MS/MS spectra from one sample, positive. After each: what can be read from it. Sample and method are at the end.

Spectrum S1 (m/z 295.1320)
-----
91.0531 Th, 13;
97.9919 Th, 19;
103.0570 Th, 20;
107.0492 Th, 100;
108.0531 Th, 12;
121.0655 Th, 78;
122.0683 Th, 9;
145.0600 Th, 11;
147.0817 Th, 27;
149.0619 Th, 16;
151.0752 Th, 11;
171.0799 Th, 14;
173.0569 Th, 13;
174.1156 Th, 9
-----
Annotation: Ion formula probably C19H19O3+. This scan alone may not settle the call. Confidence 0.79. Eluted at 6.8 min.
Peaks:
107.0492 = C7H7O+
121.0655 = C8H9O+
147.0817 = C10H11O+
151.0752 = C9H11O2+
171.0799 = C12H11O+

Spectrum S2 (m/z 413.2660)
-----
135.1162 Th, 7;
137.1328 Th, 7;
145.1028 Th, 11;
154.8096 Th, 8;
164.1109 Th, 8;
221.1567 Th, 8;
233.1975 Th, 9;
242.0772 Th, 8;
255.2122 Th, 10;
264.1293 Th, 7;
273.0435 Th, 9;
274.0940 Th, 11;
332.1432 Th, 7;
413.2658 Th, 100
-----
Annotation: Ion formula probably C24H38NaO4+. Eluted at 7.4 min.

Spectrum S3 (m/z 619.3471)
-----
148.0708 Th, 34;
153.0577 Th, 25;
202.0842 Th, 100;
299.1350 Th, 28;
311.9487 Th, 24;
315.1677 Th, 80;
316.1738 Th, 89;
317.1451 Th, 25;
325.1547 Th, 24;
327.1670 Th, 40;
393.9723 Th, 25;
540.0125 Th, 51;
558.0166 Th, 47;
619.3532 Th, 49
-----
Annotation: Likely Stercobilinogen, CCC1C(=O)NC(Cc2[nH]c(Cc3[nH]c(CC4NC(=O)C(C)C4CC)c(C)c3CCC(=O)O)c(CCC(=O)O)c2C)C1C (C33H48N4O6, [M+Na]+). This scan alone may not settle the call. Confidence 0.70. Eluted at 7.5 min.
Peaks:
148.0708 = C4H10N3O3+
153.0577 = C11H7N+•
202.0842 = C10H13NNaO2+
619.3532 = precursor
Ranked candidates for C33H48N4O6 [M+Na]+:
Stercobilinogen, CCC1C(=O)NC(Cc2[nH]c(Cc3[nH]c(CC4NC(=O)C(C)C4CC)c(C)c3CCC(=O)O)c(CCC(=O)O)c2C)C1C, p=70%
something else, p=30%

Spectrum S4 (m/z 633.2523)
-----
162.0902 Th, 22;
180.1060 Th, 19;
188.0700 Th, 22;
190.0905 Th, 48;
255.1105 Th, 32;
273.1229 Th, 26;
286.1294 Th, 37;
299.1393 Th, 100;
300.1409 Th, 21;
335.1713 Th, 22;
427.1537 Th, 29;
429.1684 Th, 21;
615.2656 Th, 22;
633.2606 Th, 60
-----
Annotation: Ion formula probably C33H37N4O9+. This spectrum alone may not be enough to confirm it. Confidence 0.55. Eluted at 7.3 min.
Peaks:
162.0902 = C8H10N4+•
188.0700 = C11H10NO2+
273.1229 = C15H17N2O3+
286.1294 = C13H20NO6+
299.1393 = C17H19N2O3+
633.2606 = precursor

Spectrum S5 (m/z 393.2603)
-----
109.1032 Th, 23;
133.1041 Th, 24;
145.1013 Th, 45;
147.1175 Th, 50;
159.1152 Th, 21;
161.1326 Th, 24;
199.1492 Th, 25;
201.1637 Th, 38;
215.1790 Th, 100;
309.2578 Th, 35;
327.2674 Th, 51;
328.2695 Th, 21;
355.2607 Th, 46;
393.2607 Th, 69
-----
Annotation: Ion formula probably C21H38NaO5+. Confidence 0.50. Eluted at 7.5 min.
Peaks:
145.1013 = C11H13+
147.1175 = C11H15+
161.1326 = C12H17+
199.1492 = C15H19+
201.1637 = C15H21+
393.2607 = precursor

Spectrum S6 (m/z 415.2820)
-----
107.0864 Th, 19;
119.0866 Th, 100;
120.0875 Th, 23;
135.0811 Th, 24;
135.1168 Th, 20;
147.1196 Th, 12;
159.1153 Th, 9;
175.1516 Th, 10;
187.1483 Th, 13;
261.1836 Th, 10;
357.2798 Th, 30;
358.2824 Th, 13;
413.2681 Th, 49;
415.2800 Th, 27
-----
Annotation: Ion C24H40NaO4+, likely [M+Na]+ of C24H40O4; structure open. Class: Steroids and steroid derivatives. Confidence 1.00. Eluted at 7.8 min.
Peaks:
107.0864 = C8H11+
119.0866 = C9H11+
135.0811 = C9H11O+
135.1168 = C10H15+
187.1483 = C14H19+
415.2800 = precursor
Ranked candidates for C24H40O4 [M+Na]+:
Deoxycholic acid, CC(CCC(=O)O)C1CCC2C3CCC4CC(O)CCC4(C)C3CC(O)C12C, p=20%
CC(CCC(=O)O)C1CCC2C3CCC4CC(O)CCC4(C)C3C(O)CC12C, p=13%
1beta,3alpha-Dihydroxy-5beta-cholan-24-oic Acid, CC(CCC(=O)O)C1CCC2C3CCC4CC(O)CC(O)C4(C)C3CCC12C, p=12%
11beta,12beta-Dihydroxy-5beta-cholan-24-oic Acid, CC(CCC(=O)O)C1CCC2C3CCC4CCCCC4(C)C3C(O)C(O)C12C, p=11%
CC(CCC(=O)O)C1CCC2C1C(C)CC1C2C(O)CC2CC(O)CCC21C, p=8%
something else, p=36%

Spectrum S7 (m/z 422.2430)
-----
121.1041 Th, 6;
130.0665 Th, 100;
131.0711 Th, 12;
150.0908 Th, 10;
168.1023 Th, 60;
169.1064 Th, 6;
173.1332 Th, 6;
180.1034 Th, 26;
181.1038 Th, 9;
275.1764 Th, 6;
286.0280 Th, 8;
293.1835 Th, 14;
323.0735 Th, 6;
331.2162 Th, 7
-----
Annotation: Ion C25H32N3O3+, likely [M+H]+ of C25H31N3O3; structure open. Confidence 0.85. Eluted at 7.1 min.
Peaks:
130.0665 = C9H8N+
150.0908 = C9H12NO+
168.1023 = C9H14NO2+
173.1332 = C13H17+
180.1034 = C10H14NO2+
275.1764 = C16H23N2O2+
331.2162 = C23H27N2+ (C2H5NO3 lost)

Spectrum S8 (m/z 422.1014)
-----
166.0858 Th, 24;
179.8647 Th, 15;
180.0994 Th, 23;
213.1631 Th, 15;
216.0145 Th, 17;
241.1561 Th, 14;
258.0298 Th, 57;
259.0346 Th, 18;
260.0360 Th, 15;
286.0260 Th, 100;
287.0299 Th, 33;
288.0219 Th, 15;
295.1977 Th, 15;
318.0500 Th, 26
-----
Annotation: Likely O-Des[2-aminoethyl]-O-carboxymethyl dehydroamlodipine, CCOC(=O)c1c(COCC(=O)O)nc(C)c(C(=O)OC)c1-c1ccccc1Cl (C20H20ClNO7, [M+H]+). Eluted at 6.9 min.

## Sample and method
Organism or sample type: Homo sapiens
Mass spectrometer: maXis
Study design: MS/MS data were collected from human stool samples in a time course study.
Method: maXis instrument, MS/MS
Material: stool
Dataset: Human Stool Study from Human Stool
